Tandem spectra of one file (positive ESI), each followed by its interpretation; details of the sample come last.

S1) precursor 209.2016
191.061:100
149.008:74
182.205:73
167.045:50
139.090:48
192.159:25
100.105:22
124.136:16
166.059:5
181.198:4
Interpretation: The ion is C13H25N2+. This scan alone may not settle the call. Some main peaks are unassigned, so the spectrum may be mixed. Retention time: 23.8 min.

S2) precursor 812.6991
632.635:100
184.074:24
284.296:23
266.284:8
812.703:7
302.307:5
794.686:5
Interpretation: Tentatively the lipid HexCer 42:1;O2 (C48H93NO8, [M+H]+). Retention time: 23.7 min.
Assigned peaks: 812.703: C48H94NO8+ precursor; 794.686: C48H92NO7+; 632.635: C42H82NO2+; 302.307: C18H40NO2+; 284.296: C18H38NO+; 266.284: C18H36N+; 184.074: C9H12O4+•

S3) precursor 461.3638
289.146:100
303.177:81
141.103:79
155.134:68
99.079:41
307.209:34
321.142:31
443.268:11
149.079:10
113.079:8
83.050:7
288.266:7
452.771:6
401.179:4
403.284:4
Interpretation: The ion is C29H49O4+. This scan alone may not settle the call. Some main peaks are unassigned, so the spectrum may be mixed. Retention time: 23.6 min.

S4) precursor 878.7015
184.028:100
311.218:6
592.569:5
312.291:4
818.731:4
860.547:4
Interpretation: Ion formula probably C52H97NO7P+. This scan alone may not settle the call. Retention time: 23.8 min.

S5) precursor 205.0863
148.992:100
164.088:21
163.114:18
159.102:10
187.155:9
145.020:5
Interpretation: The ion is C12H13O3+. This scan alone may not settle the call. Some main peaks are unassigned, so the spectrum may be mixed. Retention time: 23.6 min.

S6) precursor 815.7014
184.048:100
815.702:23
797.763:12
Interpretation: Ion formula probably C47H96N2O6P+. Retention time: 23.5 min.

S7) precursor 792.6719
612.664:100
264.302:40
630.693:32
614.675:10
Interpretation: Ion formula probably C48H90NO7+. This scan alone may not settle the call. Retention time: 23.4 min.

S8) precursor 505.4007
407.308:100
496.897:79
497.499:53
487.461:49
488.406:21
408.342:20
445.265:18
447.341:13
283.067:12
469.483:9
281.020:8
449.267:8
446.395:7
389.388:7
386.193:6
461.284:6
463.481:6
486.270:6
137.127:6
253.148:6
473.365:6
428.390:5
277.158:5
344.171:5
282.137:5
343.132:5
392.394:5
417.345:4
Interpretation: Ion formula probably C30H53N2O4+. This scan alone may not settle the call. Retention time: 23.5 min.

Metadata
Mass spectrometer: LTQ Velos ETD
Preparation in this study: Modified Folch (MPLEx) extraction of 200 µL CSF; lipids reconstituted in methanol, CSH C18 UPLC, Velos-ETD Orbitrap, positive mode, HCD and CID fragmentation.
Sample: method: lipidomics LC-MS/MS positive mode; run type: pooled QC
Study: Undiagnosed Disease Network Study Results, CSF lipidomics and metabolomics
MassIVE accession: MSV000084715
